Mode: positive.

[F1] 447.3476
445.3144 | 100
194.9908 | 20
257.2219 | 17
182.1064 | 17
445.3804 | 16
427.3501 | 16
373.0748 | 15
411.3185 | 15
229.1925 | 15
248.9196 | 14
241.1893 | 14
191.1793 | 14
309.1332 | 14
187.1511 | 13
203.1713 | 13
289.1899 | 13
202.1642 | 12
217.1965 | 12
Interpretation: Tentative composition C28H47O4+. This scan alone may not settle the call. Some main peaks are unassigned, so the spectrum may be mixed. Retention 380 s.

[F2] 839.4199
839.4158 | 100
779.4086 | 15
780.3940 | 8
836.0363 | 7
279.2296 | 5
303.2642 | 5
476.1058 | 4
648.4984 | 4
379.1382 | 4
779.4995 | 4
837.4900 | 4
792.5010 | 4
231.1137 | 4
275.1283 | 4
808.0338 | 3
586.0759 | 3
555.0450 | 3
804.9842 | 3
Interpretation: Tentative composition C44H64NaO14+. This scan alone may not settle the call. Retention 391 s.

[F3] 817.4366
243.1011 | 100 (C15H15O3+)
201.0889 | 27
365.1365 | 22 (C22H21O5+)
401.1672 | 18
341.1253 | 15
197.0965 | 12 (C14H13O+)
185.0941 | 11
571.7122 | 11
265.0727 | 11
251.1420 | 11 (C18H19O+)
521.3464 | 11 (C30H49O7+)
329.1483 | 10
547.2893 | 10 (C30H43O9+)
564.3338 | 10
353.2905 | 10
586.6163 | 10
187.1067 | 9
251.1689 | 9
Interpretation: Tentative composition C44H65O14+. Another ion of the same compound would help confirm this. Confidence 0.57. Retention 397 s.

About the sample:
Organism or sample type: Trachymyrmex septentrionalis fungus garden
Instrument: maXis
Sample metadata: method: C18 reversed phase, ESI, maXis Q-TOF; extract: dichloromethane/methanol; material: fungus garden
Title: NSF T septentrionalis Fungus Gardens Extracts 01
